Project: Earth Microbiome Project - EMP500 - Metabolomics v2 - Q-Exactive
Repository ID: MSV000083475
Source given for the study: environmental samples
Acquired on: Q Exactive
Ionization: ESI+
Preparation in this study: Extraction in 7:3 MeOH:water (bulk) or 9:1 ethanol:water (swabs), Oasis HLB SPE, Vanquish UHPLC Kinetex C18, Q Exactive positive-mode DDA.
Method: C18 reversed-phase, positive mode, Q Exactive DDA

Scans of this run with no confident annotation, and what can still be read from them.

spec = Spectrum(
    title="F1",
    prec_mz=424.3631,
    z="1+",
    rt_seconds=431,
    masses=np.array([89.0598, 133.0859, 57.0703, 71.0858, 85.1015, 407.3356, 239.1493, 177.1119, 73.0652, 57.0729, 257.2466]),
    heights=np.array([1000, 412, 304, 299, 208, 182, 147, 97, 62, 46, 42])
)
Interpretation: Tentatively Laureth-5, CCCCCCCCCCCCOCCOCCOCCOCCOCCO or a related isomer (C22H46O6, [M+NH4]+).
Peak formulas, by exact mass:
  407.3356 = C22H47O6+ loss of NH3
  239.1493 = C10H23O6+
  85.1015 = C6H13+
  73.0652 = C4H9O+
  71.0858 = C5H11+
  57.0703 = C4H9+
Structure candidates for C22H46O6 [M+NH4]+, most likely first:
  Laureth-5, CCCCCCCCCCCCOCCOCCOCCOCCOCCO (0.62)
  CCCCCC(C)CCCCCOCCOCCOCCOCCOCCO (0.07)
  CCCCCCCCC(C)CCOCCOCCOCCOCCOCCO (0.06)
  CCCCCCC(C)CCCCOCCOCCOCCOCCOCCO (0.03)
  other (0.22)

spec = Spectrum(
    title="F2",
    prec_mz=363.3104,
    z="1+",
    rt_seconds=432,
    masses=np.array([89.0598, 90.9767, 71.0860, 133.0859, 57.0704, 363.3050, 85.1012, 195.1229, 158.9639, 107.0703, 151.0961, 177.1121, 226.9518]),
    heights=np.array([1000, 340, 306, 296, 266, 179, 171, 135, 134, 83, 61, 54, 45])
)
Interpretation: Tentatively 3,6,9,12-Tetraoxatetracosan-1-ol, CCCCCCCCCCCCOCCOCCOCCOCCO or a related isomer (C20H42O5, [M+H]+). Class: Organooxygen compounds.
Peak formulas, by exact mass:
  195.1229 = C8H19O5+
  151.0961 = C6H15O4+
  107.0703 = C4H11O3+
  85.1012 = C6H13+
  71.0860 = C5H11+
  57.0704 = C4H9+
Structure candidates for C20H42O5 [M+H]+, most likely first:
  3,6,9,12-Tetraoxatetracosan-1-ol, CCCCCCCCCCCCOCCOCCOCCOCCO (0.60)
  2-[2-[2-[2-(3-methylundecoxy)ethoxy]ethoxy]ethoxy]ethanol, CCCCCCCCC(C)CCOCCOCCOCCOCCO (0.04)
  2-[2-[2-[2-(5-methylundecoxy)ethoxy]ethoxy]ethoxy]ethanol, CCCCCCC(C)CCCCOCCOCCOCCOCCO (0.03)
  other (0.33)

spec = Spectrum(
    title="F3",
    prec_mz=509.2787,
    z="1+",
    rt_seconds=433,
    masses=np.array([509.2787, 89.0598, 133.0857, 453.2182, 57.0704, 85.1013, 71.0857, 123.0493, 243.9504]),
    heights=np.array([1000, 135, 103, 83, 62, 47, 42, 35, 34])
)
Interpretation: Tentative composition C29H43NaO4P+. Another ion of the same compound would help confirm this.

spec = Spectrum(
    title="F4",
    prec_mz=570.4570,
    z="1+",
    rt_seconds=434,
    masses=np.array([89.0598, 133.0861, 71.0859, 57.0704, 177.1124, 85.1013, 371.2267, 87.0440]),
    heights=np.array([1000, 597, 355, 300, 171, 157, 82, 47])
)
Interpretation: Tentatively CCCCCCCCCCCCCOCCOCCOCCOCCOCCOCCOCCOCCO or a related isomer (C29H60O9, [M+NH4]+).
Peak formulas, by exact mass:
  371.2267 = C16H35O9+
  177.1124 = C8H17O4+
  133.0861 = C6H13O3+
  89.0598 = C4H9O2+
  87.0440 = C4H7O2+
  85.1013 = C6H13+
  71.0859 = C5H11+
  57.0704 = C4H9+
Structure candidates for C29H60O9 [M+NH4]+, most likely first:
  CCCCCCCCCCCCCOCCOCCOCCOCCOCCOCCOCCOCCO (0.41)
  CC(C)CCCCCCCCCCOCCOCCOCCOCCOCCOCCOCCOCCO (0.10)
  other (0.49)

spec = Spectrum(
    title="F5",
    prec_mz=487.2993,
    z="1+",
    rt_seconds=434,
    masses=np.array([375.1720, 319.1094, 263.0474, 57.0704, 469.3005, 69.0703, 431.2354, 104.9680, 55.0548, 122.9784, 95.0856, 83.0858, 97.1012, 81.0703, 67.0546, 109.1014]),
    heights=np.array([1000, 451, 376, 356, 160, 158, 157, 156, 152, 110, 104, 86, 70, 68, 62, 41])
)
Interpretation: Likely formula C29H43O4P ([M+H]+, ion C29H44O4P+).
Peak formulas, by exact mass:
  431.2354 = C25H36O4P+ loss of C4H8
  375.1720 = C21H28O4P+
  319.1094 = C17H20O4P+
  263.0474 = C13H12O4P+
  109.1014 = C8H13+
  97.1012 = C7H13+
  95.0856 = C7H11+
  83.0858 = C6H11+
  81.0703 = C6H9+
  69.0703 = C5H9+
  67.0546 = C5H7+
  57.0704 = C4H9+
  55.0548 = C4H7+
Structure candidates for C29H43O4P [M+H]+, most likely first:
  CC(C)(C)c1cc2c(c(C(C)(C)C)c1)OP(=O)(O)Oc1c(cc(C(C)(C)C)cc1C(C)(C)C)C2 (0.53)
  CC(C)(C)c1ccc2c(C(C)(C)C)c1Cc1c(C(C)(C)C)ccc(c1C(C)(C)C)OP(=O)(O)O2 (0.04)
  COP1(=O)Oc2c(cc(C(C)(C)C)cc2C(C)(C)C)-c2cc(C(C)(C)C)cc(C(C)(C)C)c2O1 (0.04)
  CC(C)(C)c1cc2c(c(C(C)(C)C)c1)Cc1c(cc(C(C)(C)C)cc1C(C)(C)C)OP(=O)(O)O2 (0.04)
  other (0.35)

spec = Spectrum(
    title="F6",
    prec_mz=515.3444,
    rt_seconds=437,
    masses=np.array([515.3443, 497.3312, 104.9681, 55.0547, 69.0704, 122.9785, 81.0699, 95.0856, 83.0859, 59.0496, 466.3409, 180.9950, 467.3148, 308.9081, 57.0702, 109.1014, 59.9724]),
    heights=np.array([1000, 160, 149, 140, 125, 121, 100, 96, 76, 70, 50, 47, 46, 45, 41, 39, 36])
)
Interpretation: Low-mass fragments fit 109.1014 C8H13+, 95.0856 C7H11+, 83.0859 C6H11+, 81.0699 C6H9+, 69.0704 C5H9+, 59.0496 C3H7O+, 57.0702 C4H9+, 55.0547 C4H7+.

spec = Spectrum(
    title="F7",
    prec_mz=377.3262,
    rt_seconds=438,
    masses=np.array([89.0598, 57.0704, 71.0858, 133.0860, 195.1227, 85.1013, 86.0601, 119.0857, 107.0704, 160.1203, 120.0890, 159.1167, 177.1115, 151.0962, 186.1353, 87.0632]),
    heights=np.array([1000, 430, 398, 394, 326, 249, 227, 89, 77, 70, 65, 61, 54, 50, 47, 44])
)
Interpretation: Tentatively 2-[2-[2-(2-tridecoxyethoxy)ethoxy]ethoxy]ethanol, CCCCCCCCCCCCCOCCOCCOCCOCCO or a related isomer (C21H44O5, [M+H]+).
Peak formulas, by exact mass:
  195.1227 = C8H19O5+
  159.1167 = C12H15+
  151.0962 = C6H15O4+
  119.0857 = C9H11+
  107.0704 = C4H11O3+
  85.1013 = C6H13+
  71.0858 = C5H11+
  57.0704 = C4H9+
Structure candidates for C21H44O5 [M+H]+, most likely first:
  2-[2-[2-(2-tridecoxyethoxy)ethoxy]ethoxy]ethanol, CCCCCCCCCCCCCOCCOCCOCCOCCO (0.57)
  other (0.43)

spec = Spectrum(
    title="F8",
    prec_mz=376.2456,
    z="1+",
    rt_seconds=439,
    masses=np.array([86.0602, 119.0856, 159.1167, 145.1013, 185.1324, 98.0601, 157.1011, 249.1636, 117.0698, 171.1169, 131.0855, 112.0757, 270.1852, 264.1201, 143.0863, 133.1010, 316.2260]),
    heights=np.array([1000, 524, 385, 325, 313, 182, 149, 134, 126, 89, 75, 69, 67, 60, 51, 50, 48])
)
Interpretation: Low-mass fragments fit 171.1169 C13H15+, 159.1167 C12H15+, 157.1011 C12H13+, 145.1013 C11H13+, 131.0855 C10H11+, 119.0856 C9H11+, 117.0698 C9H9+, 112.0757 C6H10NO+, 98.0601 C5H8NO+, 86.0602 C4H8NO+.

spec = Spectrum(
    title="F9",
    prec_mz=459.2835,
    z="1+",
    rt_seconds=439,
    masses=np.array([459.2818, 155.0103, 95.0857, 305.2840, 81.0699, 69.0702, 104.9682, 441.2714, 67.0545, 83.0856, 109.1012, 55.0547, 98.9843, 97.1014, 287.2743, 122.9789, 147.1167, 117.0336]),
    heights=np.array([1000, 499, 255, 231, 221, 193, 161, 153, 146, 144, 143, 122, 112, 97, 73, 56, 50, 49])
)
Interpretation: Ranked ion formulas (unconfirmed): C24H40N2NaO5+ (score 0.29, explains 90%). Low-mass fragments fit 147.1167 C11H15+, 109.1012 C8H13+, 97.1014 C7H13+, 95.0857 C7H11+, 83.0856 C6H11+, 81.0699 C6H9+, 69.0702 C5H9+, 67.0545 C5H7+, 55.0547 C4H7+.

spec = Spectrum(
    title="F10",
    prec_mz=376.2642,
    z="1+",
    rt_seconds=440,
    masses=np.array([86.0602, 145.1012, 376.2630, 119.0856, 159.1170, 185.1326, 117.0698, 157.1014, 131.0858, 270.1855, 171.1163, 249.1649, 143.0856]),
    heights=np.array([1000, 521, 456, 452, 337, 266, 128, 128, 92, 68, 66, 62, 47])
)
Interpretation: Tentative composition C26H34NO+.
Peak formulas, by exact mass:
  376.2630 = C26H34NO+ precursor
  270.1855 = C18H24NO+
  185.1326 = C14H17+
  171.1163 = C13H15+
  159.1170 = C12H15+
  157.1014 = C12H13+
  145.1012 = C11H13+
  143.0856 = C11H11+
  131.0858 = C10H11+
  119.0856 = C9H11+
  117.0698 = C9H9+
  86.0602 = C4H8NO+

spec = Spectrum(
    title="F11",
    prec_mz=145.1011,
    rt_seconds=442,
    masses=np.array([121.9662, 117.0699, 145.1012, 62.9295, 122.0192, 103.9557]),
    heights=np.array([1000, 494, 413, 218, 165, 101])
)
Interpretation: The ion is C11H13+. This scan alone may not settle the call. Much of the strong signal is not assigned to this ion.

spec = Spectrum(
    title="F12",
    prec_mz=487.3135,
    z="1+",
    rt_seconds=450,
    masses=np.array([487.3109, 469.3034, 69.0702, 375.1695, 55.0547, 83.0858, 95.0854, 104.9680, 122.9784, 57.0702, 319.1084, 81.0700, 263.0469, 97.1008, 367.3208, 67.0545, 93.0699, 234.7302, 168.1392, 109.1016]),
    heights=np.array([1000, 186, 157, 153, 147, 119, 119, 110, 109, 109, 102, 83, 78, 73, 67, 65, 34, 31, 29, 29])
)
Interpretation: Precursor loses H2O to 469.3034. Low-mass fragments fit 109.1016 C8H13+, 97.1008 C7H13+, 95.0854 C7H11+, 93.0699 C7H9+, 83.0858 C6H11+, 81.0700 C6H9+, 69.0702 C5H9+, 67.0545 C5H7+, 57.0702 C4H9+, 55.0547 C4H7+.

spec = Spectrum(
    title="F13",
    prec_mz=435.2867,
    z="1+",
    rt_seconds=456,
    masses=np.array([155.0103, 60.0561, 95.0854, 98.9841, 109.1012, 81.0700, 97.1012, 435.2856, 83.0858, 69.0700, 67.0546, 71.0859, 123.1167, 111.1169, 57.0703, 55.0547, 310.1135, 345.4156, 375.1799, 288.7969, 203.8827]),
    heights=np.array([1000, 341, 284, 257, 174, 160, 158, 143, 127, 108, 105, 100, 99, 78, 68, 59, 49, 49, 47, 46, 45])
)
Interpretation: Tentative composition C22H44O6P+.
Peak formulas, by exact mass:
  435.2856 = C22H44O6P+ precursor
  155.0103 = C3H8O5P+
  123.1167 = C9H15+
  111.1169 = C8H15+
  109.1012 = C8H13+
  98.9841 = H4O4P+
  97.1012 = C7H13+
  95.0854 = C7H11+
  83.0858 = C6H11+
  81.0700 = C6H9+
  71.0859 = C5H11+
  69.0700 = C5H9+
  67.0546 = C5H7+
  57.0703 = C4H9+
  55.0547 = C4H7+

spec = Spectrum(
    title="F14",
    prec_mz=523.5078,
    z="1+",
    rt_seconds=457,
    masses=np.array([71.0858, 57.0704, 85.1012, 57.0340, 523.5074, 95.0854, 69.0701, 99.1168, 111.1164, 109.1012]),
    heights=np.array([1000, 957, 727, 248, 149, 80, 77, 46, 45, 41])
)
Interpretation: Tentative composition C34H67O3+.
Peak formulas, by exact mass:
  523.5074 = C34H67O3+ precursor
  111.1164 = C8H15+
  109.1012 = C8H13+
  99.1168 = C7H15+
  95.0854 = C7H11+
  85.1012 = C6H13+
  71.0858 = C5H11+
  69.0701 = C5H9+
  57.0704 = C4H9+
  57.0340 = C3H5O+

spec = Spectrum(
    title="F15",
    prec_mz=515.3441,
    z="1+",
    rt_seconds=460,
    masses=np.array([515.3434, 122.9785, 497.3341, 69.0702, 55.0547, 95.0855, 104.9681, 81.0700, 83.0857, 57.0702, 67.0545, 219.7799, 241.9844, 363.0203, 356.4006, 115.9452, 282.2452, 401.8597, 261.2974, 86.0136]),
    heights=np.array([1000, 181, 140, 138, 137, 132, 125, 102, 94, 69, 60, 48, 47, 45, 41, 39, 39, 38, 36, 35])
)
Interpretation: Precursor loses H2O to 497.3341. Low-mass fragments fit 95.0855 C7H11+, 83.0857 C6H11+, 81.0700 C6H9+, 69.0702 C5H9+, 67.0545 C5H7+, 57.0702 C4H9+, 55.0547 C4H7+.

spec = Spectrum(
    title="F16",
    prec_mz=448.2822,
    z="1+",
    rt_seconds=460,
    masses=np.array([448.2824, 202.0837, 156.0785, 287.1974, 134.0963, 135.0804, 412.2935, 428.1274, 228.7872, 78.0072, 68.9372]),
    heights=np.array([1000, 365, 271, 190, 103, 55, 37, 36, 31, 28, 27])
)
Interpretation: Likely formula C27H39NO3 ([M+Na]+, ion C27H39NNaO3+).
Peak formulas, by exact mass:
  448.2824 = C27H39NNaO3+ precursor
  287.1974 = C17H28NaO2+
  202.0837 = C10H13NNaO2+
  156.0785 = C9H11NNa+
  135.0804 = C9H11O+
  134.0963 = C9H12N+
Structure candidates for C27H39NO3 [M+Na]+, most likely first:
  Spongidepsin, C#CCCCC1CC(C)CCC(C)CC(C)C(=O)N(C)C(Cc2ccccc2)C(=O)O1 (0.26)
  other (0.74)

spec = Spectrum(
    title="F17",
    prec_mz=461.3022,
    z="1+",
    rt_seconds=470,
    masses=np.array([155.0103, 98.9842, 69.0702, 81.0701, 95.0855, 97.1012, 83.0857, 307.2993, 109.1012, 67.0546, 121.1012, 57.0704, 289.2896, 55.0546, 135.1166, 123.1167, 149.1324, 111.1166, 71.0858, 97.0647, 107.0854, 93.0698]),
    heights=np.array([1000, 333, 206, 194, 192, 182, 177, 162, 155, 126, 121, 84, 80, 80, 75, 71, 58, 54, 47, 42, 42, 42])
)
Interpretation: Tentative composition C29H42NaO3+. Another ion of the same compound would help confirm this.
Peak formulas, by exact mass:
  307.2993 = C21H39O+
  289.2896 = C21H37+
  149.1324 = C11H17+
  135.1166 = C10H15+
  123.1167 = C9H15+
  121.1012 = C9H13+
  111.1166 = C8H15+
  109.1012 = C8H13+
  107.0854 = C8H11+
  97.1012 = C7H13+
  97.0647 = C6H9O+
  95.0855 = C7H11+
  93.0698 = C7H9+
  83.0857 = C6H11+
  81.0701 = C6H9+
  71.0858 = C5H11+
  69.0702 = C5H9+
  67.0546 = C5H7+
  57.0704 = C4H9+
  55.0546 = C4H7+

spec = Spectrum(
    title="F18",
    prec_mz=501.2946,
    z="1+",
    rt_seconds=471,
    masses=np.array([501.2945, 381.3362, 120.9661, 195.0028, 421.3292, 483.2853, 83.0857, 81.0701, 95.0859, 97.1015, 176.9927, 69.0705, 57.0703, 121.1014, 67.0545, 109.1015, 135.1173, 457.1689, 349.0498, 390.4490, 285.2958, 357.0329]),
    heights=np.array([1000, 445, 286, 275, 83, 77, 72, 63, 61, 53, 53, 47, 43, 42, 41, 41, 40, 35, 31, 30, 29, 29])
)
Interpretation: Precursor loses H2O to 483.2853, HPO3 to 421.3292. Low-mass fragments fit 135.1173 C10H15+, 121.1014 C9H13+, 109.1015 C8H13+, 97.1015 C7H13+, 95.0859 C7H11+, 83.0857 C6H11+, 81.0701 C6H9+, 69.0705 C5H9+, 67.0545 C5H7+, 57.0703 C4H9+.

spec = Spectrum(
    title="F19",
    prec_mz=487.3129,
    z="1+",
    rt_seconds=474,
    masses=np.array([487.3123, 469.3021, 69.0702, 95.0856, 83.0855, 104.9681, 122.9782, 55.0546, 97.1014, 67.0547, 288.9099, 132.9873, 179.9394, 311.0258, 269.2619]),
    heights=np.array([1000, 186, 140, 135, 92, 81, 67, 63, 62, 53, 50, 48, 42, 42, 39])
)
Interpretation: Precursor loses H2O to 469.3021. Low-mass fragments fit 97.1014 C7H13+, 95.0856 C7H11+, 83.0855 C6H11+, 69.0702 C5H9+, 67.0547 C5H7+, 55.0546 C4H7+.

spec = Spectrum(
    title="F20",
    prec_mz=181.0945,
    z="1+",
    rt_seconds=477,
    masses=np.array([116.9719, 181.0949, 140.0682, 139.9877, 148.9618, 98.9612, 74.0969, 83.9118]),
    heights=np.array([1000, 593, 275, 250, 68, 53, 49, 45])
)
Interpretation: Tentative composition C7H14N2NaO2+. Much of the strong signal is not assigned to this ion.

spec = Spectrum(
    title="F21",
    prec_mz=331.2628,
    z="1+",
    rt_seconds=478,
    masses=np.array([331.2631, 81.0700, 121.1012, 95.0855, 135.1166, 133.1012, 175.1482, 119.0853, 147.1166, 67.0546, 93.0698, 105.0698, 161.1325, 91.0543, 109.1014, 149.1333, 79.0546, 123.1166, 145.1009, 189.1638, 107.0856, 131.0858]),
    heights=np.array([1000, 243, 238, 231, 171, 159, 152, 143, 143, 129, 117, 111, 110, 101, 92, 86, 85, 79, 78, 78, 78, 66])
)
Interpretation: A weak lead: FA 22:4;O, C22H36O3, [M+H-H2O]+.
Peak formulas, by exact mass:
  331.2631 = C22H35O2+ precursor
  189.1638 = C14H21+
  175.1482 = C13H19+
  161.1325 = C12H17+
  149.1333 = C11H17+
  147.1166 = C11H15+
  145.1009 = C11H13+
  135.1166 = C10H15+
  133.1012 = C10H13+
  131.0858 = C10H11+
  123.1166 = C9H15+
  121.1012 = C9H13+
  119.0853 = C9H11+
  109.1014 = C8H13+
  107.0856 = C8H11+
  105.0698 = C8H9+
  95.0855 = C7H11+
  93.0698 = C7H9+
  91.0543 = C7H7+
  81.0700 = C6H9+
  79.0546 = C6H7+
  67.0546 = C5H7+

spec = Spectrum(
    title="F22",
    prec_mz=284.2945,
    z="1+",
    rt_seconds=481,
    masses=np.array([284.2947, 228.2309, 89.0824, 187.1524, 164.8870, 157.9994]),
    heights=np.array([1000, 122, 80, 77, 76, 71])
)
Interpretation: Tentative composition C18H38NO+.
